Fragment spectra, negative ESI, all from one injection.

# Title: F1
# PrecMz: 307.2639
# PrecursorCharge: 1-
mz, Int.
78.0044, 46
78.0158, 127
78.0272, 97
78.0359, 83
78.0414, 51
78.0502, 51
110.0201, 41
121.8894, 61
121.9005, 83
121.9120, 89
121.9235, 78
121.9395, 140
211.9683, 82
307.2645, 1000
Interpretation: The ion is C20H35O2-. Possibly formed in the source. Retention 2.4 min.

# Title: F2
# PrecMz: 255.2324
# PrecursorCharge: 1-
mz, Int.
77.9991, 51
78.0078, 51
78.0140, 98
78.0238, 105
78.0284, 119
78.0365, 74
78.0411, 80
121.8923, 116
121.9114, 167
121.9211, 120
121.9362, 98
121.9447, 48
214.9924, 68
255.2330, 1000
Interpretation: Tentative composition C16H31O2-. Retention 7.7 min.

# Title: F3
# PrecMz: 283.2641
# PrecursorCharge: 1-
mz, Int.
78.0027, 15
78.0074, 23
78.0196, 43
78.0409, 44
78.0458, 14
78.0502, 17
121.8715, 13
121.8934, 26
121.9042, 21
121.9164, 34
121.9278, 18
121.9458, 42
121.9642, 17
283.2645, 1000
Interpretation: Tentative composition C18H35O2-. Retention 0.1 min.

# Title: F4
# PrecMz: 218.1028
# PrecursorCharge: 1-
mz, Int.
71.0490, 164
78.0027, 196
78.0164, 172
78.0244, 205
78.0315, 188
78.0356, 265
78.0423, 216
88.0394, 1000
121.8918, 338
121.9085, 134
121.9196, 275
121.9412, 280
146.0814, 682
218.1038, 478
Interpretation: The ion is C9H16NO5-. This scan alone may not settle the call. Retention 6.1 min.

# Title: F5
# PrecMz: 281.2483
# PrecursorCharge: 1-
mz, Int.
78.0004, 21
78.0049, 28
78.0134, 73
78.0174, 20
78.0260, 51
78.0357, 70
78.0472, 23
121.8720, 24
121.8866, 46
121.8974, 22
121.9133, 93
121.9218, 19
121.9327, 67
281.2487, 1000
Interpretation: Tentative composition C18H33O2-. Retention 3.5 min.

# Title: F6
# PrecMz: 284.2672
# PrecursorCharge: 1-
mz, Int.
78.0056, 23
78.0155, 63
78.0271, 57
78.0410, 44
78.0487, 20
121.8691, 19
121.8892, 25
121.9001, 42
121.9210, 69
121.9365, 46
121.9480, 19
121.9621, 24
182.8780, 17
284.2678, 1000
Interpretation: Tentative composition C18H35O2-. What was isolated is the M+1 isotope of that ion. Retention 2.4 min.

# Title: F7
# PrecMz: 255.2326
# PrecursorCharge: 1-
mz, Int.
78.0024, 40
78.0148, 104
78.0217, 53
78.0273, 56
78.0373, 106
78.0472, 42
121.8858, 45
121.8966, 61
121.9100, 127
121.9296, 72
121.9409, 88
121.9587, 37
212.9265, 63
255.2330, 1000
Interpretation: Ion C16H31O2-, likely [M-H]- of C16H32O2; structure open. Retention 6.4 min.

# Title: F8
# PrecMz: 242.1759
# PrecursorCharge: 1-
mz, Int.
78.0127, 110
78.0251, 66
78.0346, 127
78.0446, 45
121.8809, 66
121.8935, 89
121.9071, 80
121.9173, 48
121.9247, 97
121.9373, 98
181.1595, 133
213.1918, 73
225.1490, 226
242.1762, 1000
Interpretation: Tentative composition C13H24NO3-. Retention 3.1 min.

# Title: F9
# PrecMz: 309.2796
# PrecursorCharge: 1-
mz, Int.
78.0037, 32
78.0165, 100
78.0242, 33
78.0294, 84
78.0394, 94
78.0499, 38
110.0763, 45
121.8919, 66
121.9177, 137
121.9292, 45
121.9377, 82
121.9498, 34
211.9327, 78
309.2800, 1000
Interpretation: Tentative composition C20H37O2-. This scan alone may not settle the call. Retention 2.3 min.

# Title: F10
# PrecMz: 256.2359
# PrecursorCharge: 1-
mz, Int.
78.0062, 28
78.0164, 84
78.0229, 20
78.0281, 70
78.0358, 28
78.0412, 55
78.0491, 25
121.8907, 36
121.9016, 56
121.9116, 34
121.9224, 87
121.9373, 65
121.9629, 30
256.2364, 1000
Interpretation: Tentative composition C16H31O2-. What was isolated is the M+1 isotope of that ion. Retention 2.4 min.

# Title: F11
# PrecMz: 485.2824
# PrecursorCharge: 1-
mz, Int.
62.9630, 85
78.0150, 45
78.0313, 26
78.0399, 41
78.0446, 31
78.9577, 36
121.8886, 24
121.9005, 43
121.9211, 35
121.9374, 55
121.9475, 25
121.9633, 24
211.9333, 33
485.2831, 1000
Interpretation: Tentative composition C29H42O4P-. Retention 2.3 min.

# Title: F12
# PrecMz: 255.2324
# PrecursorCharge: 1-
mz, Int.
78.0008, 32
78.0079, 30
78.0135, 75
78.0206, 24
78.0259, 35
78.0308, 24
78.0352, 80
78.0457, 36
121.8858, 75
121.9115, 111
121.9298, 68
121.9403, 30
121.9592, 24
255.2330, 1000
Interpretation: Tentative composition C16H31O2-. Retention 3.9 min.

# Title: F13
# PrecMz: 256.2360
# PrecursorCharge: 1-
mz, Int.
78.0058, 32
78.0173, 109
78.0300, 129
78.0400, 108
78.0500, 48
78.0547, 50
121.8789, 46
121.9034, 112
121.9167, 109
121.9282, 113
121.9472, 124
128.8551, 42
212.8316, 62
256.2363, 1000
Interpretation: Tentative composition C16H31O2-. What was isolated is the M+1 isotope of that ion. Retention 0.2 min.

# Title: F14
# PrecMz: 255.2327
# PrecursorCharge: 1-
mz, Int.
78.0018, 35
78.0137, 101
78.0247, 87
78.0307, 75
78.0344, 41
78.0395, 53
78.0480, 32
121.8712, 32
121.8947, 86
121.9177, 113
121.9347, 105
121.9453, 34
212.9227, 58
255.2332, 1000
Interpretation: Tentative composition C16H31O2-. This scan alone may not settle the call. Retention 5.2 min.

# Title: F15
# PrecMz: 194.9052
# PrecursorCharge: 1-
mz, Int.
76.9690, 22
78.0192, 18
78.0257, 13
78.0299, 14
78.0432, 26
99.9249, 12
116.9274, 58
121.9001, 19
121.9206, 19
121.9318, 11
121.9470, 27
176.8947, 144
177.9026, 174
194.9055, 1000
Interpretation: Likely inorganic or metal-containing ion. (p = 0.80). Retention 0.2 min.

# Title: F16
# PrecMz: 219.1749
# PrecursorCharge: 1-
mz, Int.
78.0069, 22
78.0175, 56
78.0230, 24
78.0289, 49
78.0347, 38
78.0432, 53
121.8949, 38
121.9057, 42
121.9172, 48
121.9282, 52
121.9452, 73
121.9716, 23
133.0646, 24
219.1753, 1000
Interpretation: No annotation. Retention 0.2 min.

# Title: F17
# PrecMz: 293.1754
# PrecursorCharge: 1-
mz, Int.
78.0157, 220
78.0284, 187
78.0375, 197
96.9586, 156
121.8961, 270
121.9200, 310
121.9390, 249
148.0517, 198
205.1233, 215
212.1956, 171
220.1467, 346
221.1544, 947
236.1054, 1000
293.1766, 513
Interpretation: The ion is C17H25O4-. Retention 2.6 min.

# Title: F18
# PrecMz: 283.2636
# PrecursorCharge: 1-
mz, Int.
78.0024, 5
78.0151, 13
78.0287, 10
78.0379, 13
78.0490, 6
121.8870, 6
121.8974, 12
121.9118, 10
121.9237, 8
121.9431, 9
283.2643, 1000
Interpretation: Tentative composition C18H35O2-. Retention 2.6 min.

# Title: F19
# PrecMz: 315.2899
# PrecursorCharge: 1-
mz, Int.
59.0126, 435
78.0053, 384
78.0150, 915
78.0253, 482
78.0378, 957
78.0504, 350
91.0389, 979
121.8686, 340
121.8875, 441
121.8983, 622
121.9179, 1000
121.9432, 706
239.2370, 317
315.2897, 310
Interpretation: The ion is C19H39O3-. This scan alone may not settle the call. Some main peaks are unassigned, so the spectrum may be mixed. Retention 2.5 min.

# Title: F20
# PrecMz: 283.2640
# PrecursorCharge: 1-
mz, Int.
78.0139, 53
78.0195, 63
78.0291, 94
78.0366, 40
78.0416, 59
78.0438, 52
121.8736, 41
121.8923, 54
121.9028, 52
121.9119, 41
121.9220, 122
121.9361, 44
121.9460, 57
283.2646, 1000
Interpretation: Tentative composition C18H35O2-. Retention 1.3 min.

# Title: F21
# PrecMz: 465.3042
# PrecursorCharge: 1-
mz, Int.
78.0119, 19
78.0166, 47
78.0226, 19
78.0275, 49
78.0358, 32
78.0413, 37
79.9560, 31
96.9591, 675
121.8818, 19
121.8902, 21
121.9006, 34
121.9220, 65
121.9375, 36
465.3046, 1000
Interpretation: Tentative composition C27H45O4S-. Retention 2.3 min.

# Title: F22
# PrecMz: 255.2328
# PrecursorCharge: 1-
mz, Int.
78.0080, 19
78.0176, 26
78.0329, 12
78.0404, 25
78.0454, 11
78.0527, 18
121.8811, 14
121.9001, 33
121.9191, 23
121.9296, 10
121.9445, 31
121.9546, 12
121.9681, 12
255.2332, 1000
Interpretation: Tentative composition C16H31O2-. This scan alone may not settle the call. Retention 0.1 min.

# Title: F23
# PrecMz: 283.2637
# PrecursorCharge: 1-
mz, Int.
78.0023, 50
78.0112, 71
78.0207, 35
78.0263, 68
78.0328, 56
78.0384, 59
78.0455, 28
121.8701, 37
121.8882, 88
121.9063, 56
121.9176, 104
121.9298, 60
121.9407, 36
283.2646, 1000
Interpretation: Tentative composition C18H35O2-. Retention 3.9 min.

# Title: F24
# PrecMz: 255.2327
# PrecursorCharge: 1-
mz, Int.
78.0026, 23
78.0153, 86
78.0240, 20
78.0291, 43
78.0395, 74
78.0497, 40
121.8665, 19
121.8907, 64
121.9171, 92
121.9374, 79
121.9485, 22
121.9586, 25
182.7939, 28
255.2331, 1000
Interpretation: Tentative composition C16H31O2-. This scan alone may not settle the call. Retention 1.3 min.

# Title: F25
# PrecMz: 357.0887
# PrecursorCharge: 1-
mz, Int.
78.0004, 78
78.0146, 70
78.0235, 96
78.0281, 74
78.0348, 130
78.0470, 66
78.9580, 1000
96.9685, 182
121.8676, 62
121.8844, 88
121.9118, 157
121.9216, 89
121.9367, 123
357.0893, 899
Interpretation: The ion is C11H22N2O7PS-. Retention 7.5 min.

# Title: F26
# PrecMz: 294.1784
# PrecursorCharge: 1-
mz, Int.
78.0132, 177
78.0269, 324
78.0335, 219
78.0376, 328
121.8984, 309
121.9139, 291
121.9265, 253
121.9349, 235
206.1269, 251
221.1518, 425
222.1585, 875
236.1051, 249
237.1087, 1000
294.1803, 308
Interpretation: The ion is C17H25O4-. What was isolated is the M+1 isotope of that ion. Retention 2.7 min.

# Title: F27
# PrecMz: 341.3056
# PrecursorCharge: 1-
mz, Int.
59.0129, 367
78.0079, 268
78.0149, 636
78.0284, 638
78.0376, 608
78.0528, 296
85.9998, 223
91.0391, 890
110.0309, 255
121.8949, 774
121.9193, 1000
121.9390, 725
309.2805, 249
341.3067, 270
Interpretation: Losses from the precursor: CH4O to 309.2805. The ion is C21H41O3-. Some main peaks are unassigned, so the spectrum may be mixed. Retention 2.4 min.

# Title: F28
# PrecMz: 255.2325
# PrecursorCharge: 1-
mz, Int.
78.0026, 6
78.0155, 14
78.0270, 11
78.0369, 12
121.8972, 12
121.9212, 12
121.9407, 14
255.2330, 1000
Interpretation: Tentative composition C16H31O2-. This scan alone may not settle the call. Retention 2.6 min.

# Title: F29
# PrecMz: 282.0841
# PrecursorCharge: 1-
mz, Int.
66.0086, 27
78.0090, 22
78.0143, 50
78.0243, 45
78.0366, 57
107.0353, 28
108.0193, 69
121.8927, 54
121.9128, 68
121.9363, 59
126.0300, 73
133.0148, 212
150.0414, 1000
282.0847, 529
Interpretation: Ion C10H12N5O5-, likely [M-H]- of C10H13N5O5; structure open. This scan alone may not settle the call. (p = 0.93). Retention 9.0 min.
Chance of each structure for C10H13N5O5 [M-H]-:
Guanosine, Nc1nc2c(ncn2C2OC(CO)C(O)C2O)c(=O)[nH]1: 25%
Nc1nc2c(cnn2C2OC(CO)C(O)C2O)c(=O)[nH]1: 7%
Crotonoside, Nc1nc(O)nc2c1ncn2C1OC(CO)C(O)C1O: 7%
Nc1nc2c(ncn2CC2OC(O)C(O)C2O)c(=O)[nH]1: 5%
Nc1nc2nn(C3OC(CO)C(O)C3O)cc2c(=O)[nH]1: 5%
none of these: 51%

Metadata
Source: Mus musculus
Instrument: Thermo Q Exactive HF hybrid Orbitrap
Preparation in this study: Cell pellets extracted with 80% methanol plus amino acid standards, bead homogenized, dried, reconstituted in water; ZIC-pHILIC column, Q Exactive HF, polarity switching data-dependent acquisition.
Study design: Mouse pancreatic cancer cells were treated with the glutamine antagonist DON, its pro-drug DRP-104, or vehicle to study effects on cellular metabolism. The design compares treated and vehicle cells by untargeted HILIC LC-MS metabolomics.
Treatment: vehicle (control)
Material: cultured cells
Sample: chromatography: HILIC; SeQuant ZIC- pHILIC (150 x 2.1mm, 5um); vehicle: Vehicle
Project: Targeting Pancreatic Cancer Metabolic Dependencies through Glutamine Antagonism.
Repository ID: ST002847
